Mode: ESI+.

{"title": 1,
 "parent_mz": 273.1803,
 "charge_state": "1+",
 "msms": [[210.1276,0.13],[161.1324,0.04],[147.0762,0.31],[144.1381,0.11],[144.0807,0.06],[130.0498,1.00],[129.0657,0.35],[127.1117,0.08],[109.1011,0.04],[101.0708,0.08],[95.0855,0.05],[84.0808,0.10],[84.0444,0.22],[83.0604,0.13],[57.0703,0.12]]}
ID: Tentatively N-octanoylglutamine, CCCCCCCC(=O)NC(CCC(N)=O)C(=O)O (C13H24N2O4, [M+H]+). Class: Carboxylic acids and derivatives. Confidence 0.63. Elutes at 218 s.
Fragment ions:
161.1324 C12H17+
147.0762 C5H11N2O3+
144.1381 C8H18NO+
144.0807 C10H10N+
130.0498 C5H8NO3+
129.0657 C5H9N2O2+
127.1117 C8H15O+
109.1011 C8H13+
101.0708 C4H9N2O+
95.0855 C7H11+
84.0808 C5H10N+
84.0444 C4H6NO+
83.0604 C4H7N2+
57.0703 C4H9+
Chance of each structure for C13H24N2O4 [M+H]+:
N-octanoylglutamine, CCCCCCCC(=O)NC(CCC(N)=O)C(=O)O: 63%
something else: 37%

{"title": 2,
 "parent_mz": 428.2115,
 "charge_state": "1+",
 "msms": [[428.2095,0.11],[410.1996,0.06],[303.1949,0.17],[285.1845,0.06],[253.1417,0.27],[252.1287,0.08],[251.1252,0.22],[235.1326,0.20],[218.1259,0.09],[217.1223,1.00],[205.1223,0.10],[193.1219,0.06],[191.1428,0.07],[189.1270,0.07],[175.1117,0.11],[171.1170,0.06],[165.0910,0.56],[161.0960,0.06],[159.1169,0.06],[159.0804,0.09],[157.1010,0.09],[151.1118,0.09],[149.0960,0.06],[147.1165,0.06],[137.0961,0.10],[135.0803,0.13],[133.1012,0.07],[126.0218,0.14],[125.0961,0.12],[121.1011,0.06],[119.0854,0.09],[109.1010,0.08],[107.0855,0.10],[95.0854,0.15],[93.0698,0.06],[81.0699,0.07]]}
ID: Small ions: 171.1170 C13H15+, 159.1169 C12H15+, 157.1010 C12H13+, 151.1118 C10H15O+, 149.0960 C10H13O+, 147.1165 C11H15+, 137.0961 C9H13O+, 135.0803 C9H11O+, 133.1012 C10H13+, 125.0961 C8H13O+, 121.1011 C9H13+, 119.0854 C9H11+, 109.1010 C8H13+, 107.0855 C8H11+, 95.0854 C7H11+, 93.0698 C7H9+, 81.0699 C6H9+. Elutes at 218 s.

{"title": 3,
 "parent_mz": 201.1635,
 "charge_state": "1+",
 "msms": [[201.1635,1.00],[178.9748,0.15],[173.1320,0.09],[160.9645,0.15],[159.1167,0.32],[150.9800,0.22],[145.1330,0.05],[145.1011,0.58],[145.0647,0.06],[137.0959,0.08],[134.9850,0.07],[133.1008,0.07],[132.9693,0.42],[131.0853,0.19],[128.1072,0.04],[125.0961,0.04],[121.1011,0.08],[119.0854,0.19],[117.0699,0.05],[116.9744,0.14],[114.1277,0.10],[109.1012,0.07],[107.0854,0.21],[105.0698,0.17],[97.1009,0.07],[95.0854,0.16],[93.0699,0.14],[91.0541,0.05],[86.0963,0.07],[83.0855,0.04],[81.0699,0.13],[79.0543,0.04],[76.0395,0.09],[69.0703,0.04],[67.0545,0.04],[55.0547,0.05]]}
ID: Neutral losses: C2H4 to 173.1320, C3H6 to 159.1167, C4H8 to 145.1011, C5H8 to 133.1008. Small ions: 173.1320 C13H17+, 159.1167 C12H15+, 145.1011 C11H13+, 133.1008 C10H13+, 131.0853 C10H11+, 121.1011 C9H13+, 119.0854 C9H11+, 117.0699 C9H9+, 109.1012 C8H13+, 107.0854 C8H11+, 105.0698 C8H9+, 97.1009 C7H13+, 95.0854 C7H11+, 93.0699 C7H9+, 91.0541 C7H7+, 83.0855 C6H11+, 81.0699 C6H9+, 79.0543 C6H7+, 69.0703 C5H9+, 67.0545 C5H7+, 55.0547 C4H7+. Elutes at 218 s.

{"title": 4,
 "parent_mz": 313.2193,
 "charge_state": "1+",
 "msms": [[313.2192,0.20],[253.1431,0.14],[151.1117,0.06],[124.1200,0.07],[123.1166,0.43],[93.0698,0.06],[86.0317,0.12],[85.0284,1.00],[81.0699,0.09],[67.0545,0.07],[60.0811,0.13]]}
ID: A weak lead: CAR 10:2, C17H29NO4, [M+H]+. What was isolated is the M+1 isotope of that ion. Confidence 0.56. Elutes at 218 s.

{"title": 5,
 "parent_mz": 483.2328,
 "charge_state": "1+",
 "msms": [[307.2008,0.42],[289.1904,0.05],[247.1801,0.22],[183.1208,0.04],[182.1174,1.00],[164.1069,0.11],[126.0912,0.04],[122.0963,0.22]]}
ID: Neutral losses: C6H8O6 to 307.2008. Small ions: 164.1069 C10H14NO+, 122.0963 C8H12N+. Elutes at 218 s.

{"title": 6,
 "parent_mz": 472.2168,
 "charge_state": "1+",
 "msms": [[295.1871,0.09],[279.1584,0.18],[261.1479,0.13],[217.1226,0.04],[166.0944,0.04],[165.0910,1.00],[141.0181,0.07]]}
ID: Likely alpha-CEHC glucuronide, Cc1c(C)c2c(c(C)c1OC1OC(C(=O)O)C(O)C(O)C1O)CCC(C)(CCC(=O)O)O2 or a close isomer (C22H30O10, [M+NH4]+). Class: Organooxygen compounds. Confidence 0.85. Elutes at 219 s.
Fragment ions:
279.1584 C16H23O4+
261.1479 C16H21O3+
217.1226 C14H17O2+
165.0910 C10H13O2+
141.0181 C6H5O4+
Chance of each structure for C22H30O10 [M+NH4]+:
alpha-CEHC glucuronide, Cc1c(C)c2c(c(C)c1OC1OC(C(=O)O)C(O)C(O)C1O)CCC(C)(CCC(=O)O)O2: 36%
something else: 64%

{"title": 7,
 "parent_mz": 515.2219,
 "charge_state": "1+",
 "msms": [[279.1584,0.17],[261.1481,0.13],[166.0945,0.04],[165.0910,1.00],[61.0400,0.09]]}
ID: Formula candidates: C23H35N2O11+ (score 0.29, explains 92%). Elutes at 219 s.

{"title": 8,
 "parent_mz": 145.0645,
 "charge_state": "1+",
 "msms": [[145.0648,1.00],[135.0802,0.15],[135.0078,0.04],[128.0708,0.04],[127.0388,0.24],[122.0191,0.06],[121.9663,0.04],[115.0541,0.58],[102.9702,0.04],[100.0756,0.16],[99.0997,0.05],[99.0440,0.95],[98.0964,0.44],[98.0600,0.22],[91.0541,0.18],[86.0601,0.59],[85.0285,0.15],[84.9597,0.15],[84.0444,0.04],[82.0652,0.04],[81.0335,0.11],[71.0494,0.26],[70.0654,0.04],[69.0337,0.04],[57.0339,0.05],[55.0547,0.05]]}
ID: Best ion formula, uncertain: C10H9O+. Elutes at 219 s.

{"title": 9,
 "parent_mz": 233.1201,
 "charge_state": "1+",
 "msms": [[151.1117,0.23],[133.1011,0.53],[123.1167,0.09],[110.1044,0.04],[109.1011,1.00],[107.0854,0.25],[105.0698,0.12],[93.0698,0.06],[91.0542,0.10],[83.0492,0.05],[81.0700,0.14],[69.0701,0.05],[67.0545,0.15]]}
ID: Formula candidates: C11H21O3S+ (score 0.78, explains 94%). If C11H21O3S+: fragments: 151.1117 C10H15O+, 133.1011 C10H13+, 123.1167 C9H15+, 109.1011 C8H13+, 107.0854 C8H11+, 105.0698 C8H9+, 93.0698 C7H9+, 91.0542 C7H7+, 83.0492 C5H7O+, 81.0700 C6H9+, 69.0701 C5H9+, 67.0545 C5H7+. Elutes at 221 s.

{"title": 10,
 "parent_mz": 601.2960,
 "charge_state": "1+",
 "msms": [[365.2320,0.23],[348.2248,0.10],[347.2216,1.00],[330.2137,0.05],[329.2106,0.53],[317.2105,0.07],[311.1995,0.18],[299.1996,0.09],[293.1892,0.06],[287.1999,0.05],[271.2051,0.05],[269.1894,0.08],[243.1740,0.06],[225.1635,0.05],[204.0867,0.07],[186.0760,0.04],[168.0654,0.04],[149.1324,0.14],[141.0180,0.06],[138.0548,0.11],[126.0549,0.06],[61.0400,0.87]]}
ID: Formula candidates: C28H45N2O12+ (score 0.27, explains 100%). Small ions: 149.1324 C11H17+, 138.0548 C7H8NO2+, 126.0549 C6H8NO2+. Elutes at 223 s.

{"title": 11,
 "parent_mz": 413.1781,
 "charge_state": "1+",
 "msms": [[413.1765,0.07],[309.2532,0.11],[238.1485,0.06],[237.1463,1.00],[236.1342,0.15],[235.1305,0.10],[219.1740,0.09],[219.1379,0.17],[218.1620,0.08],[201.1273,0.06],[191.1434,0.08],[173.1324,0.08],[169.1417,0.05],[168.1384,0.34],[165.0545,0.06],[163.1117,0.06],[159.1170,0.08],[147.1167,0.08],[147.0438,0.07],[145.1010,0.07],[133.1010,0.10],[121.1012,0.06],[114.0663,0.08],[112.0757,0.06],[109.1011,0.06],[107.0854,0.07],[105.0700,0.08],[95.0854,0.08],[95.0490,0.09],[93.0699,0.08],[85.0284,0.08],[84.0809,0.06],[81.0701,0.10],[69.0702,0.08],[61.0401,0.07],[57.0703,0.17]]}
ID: Likely formula C18H30O9 ([M+Na]+, ion C18H30NaO9+). This ion alone may not settle the call. Confidence 0.87. Elutes at 224 s.
Fragment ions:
413.1765 precursor
237.1463 C12H22NaO3+
235.1305 C12H20NaO3+
219.1740 C15H23O+
219.1379 C14H19O2+
201.1273 C14H17O+
191.1434 C13H19O+
173.1324 C13H17+
165.0545 C9H9O3+
163.1117 C11H15O+
159.1170 C12H15+
147.1167 C11H15+
147.0438 C9H7O2+
145.1010 C11H13+
133.1010 C10H13+
121.1012 C9H13+
109.1011 C8H13+
107.0854 C8H11+
105.0700 C8H9+
95.0854 C7H11+
95.0490 C6H7O+
93.0699 C7H9+
85.0284 C4H5O2+
81.0701 C6H9+
69.0702 C5H9+
57.0703 C4H9+

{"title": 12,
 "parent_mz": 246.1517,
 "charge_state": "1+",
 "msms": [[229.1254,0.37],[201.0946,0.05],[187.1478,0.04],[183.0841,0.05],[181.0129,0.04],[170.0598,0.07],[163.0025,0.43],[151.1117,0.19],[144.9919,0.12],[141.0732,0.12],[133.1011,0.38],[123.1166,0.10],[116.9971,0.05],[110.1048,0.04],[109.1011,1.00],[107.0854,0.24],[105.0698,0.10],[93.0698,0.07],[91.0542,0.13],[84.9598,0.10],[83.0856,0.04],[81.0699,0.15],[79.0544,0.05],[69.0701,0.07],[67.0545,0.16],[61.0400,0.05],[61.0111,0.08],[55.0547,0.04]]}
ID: Likely formula C12H20O2S ([M+NH4]+, ion C12H24NO2S+). Confidence 0.77. Elutes at 224 s.
Fragment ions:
229.1254 C12H21O2S+ loss of NH3
201.0946 C10H17O2S+ loss of C2H7N
183.0841 C10H15OS+ loss of C2H9NO
151.1117 C10H15O+ loss of C2H9NOS
141.0732 C8H13S+
133.1011 C10H13+
123.1166 C9H15+
109.1011 C8H13+
107.0854 C8H11+
105.0698 C8H9+
93.0698 C7H9+
91.0542 C7H7+
83.0856 C6H11+
81.0699 C6H9+
79.0544 C6H7+
69.0701 C5H9+
67.0545 C5H7+
61.0111 C2H5S+
55.0547 C4H7+

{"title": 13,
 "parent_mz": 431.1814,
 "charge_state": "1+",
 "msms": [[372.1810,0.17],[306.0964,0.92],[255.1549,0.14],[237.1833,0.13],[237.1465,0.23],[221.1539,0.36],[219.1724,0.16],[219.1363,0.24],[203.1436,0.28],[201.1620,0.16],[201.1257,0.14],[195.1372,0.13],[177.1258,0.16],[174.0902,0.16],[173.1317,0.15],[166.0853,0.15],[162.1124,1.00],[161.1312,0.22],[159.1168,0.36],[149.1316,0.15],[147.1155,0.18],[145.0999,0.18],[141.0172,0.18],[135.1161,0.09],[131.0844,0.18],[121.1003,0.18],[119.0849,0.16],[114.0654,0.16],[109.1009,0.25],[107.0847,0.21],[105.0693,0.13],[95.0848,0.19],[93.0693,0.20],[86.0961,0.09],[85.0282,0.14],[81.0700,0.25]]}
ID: Best ion formula, uncertain: C22H27N2O7+. A better scan would help confirm this. Confidence 0.77. Elutes at 225 s.
Fragment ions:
372.1810 C21H26NO5+ loss of CHNO2
306.0964 C15H16NO6+
221.1539 C14H21O2+
203.1436 C14H19O+
195.1372 C12H19O2+
173.1317 C13H17+
166.0853 C9H12NO2+
162.1124 C7H16NO3+
159.1168 C12H15+
149.1316 C11H17+
135.1161 C10H15+
121.1003 C9H13+
119.0849 C9H11+
109.1009 C8H13+
107.0847 C8H11+
105.0693 C8H9+
95.0848 C7H11+
93.0693 C7H9+
86.0961 C5H12N+
85.0282 C4H5O2+
81.0700 C6H9+

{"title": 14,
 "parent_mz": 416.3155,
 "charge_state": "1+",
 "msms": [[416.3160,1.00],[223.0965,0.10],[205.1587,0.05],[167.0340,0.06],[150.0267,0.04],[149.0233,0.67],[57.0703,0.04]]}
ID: Formula candidates: C26H42NO3+ (score 0.40, explains 76%). Small ions: 57.0703 C4H9+. Elutes at 225 s.

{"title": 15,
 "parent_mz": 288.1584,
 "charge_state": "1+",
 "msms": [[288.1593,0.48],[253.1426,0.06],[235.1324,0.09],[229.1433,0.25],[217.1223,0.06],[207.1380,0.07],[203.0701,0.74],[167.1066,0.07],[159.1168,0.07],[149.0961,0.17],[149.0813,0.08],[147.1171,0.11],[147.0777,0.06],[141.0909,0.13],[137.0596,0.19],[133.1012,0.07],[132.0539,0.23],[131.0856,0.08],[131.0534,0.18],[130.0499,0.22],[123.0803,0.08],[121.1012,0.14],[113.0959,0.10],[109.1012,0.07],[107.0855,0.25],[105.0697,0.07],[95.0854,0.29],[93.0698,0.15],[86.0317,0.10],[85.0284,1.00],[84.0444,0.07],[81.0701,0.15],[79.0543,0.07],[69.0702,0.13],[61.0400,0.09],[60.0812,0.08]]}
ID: Tentatively Feruperin, COc1cc(C=CC=CC(=O)N2CCCCC2)ccc1O or a related isomer (C17H21NO3, [M+H]+). A better scan would help confirm this. Confidence 0.56. Elutes at 225 s.
Fragment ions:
288.1593 precursor
235.1324 C14H19O3+ loss of C3H3N
217.1223 C14H17O2+ loss of C3H5NO
207.1380 C13H19O2+ loss of C4H3NO
203.0701 C12H11O3+ loss of C5H11N
167.1066 C10H15O2+
159.1168 C12H15+
149.0961 C10H13O+
147.1171 C11H15+
141.0909 C8H13O2+
137.0596 C8H9O2+
133.1012 C10H13+
131.0856 C10H11+
130.0499 C5H8NO3+
123.0803 C8H11O+
121.1012 C9H13+
113.0959 C7H13O+
109.1012 C8H13+
107.0855 C8H11+
105.0697 C8H9+
95.0854 C7H11+
93.0698 C7H9+
85.0284 C4H5O2+
84.0444 C4H6NO+
81.0701 C6H9+
79.0543 C6H7+
69.0702 C5H9+
60.0812 C3H10N+
Chance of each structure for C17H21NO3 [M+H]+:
Feruperin, COc1cc(C=CC=CC(=O)N2CCCCC2)ccc1O: 38%
COc1ccc(C=CC=CC(=O)N2CCCCC2)cc1O (in silico): 4%
something else: 58%

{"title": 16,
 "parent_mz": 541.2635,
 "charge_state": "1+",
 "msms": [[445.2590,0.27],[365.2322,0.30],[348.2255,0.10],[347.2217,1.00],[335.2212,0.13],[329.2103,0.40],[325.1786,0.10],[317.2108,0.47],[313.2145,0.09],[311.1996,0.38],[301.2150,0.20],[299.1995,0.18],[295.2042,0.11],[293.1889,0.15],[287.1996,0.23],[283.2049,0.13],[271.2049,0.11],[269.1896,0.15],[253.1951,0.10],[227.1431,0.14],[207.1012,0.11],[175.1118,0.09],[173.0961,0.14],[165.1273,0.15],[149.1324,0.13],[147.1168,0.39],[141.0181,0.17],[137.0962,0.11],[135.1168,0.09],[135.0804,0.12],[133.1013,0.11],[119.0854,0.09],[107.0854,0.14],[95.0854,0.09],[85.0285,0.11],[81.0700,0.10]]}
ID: Tentatively CC12CCC(OC3OC(C(=O)O)C(O)C(O)C3O)CC1CCC1C2C(=O)CC2(C)C1CCC2(O)C(=O)CO or a related isomer (C27H40O11, [M+H]+). Class: Steroids and steroid derivatives. Confidence 0.51. Elutes at 227 s.
Fragment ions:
445.2590 C26H37O6+ loss of CH4O5
365.2322 C21H33O5+
347.2217 C21H31O4+
335.2212 C20H31O4+
329.2103 C21H29O3+
317.2108 C20H29O3+
313.2145 C21H29O2+
311.1996 C21H27O2+
301.2150 C20H29O2+
299.1995 C20H27O2+
295.2042 C21H27O+
293.1889 C21H25O+
287.1996 C19H27O2+
283.2049 C20H27O+
271.2049 C19H27O+
269.1896 C19H25O+
253.1951 C19H25+
227.1431 C16H19O+
207.1012 C12H15O3+
175.1118 C12H15O+
173.0961 C12H13O+
165.1273 C11H17O+
149.1324 C11H17+
147.1168 C11H15+
141.0181 C6H5O4+
137.0962 C9H13O+
135.1168 C10H15+
135.0804 C9H11O+
133.1013 C10H13+
119.0854 C9H11+
107.0854 C8H11+
95.0854 C7H11+
85.0285 C4H5O2+
81.0700 C6H9+
Chance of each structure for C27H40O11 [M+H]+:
CC12CCC(OC3OC(C(=O)O)C(O)C(O)C3O)CC1CCC1C2C(=O)CC2(C)C1CCC2(O)C(=O)CO: 33%
CC12CCC(O)CC1CCC1C2C(=O)CC2(C)C1CCC2(O)C(=O)COC1OC(C(=O)O)C(O)C(O)C1O: 23%
something else: 44%

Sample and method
Sample origin: Homo sapiens
Instrument: Q Exactive
Sample: clinical group: no diabetes, overweight; method: C18 RP-UHPLC, positive mode, Q Exactive; material: urine
Dataset: IIN - Seed Urine Data
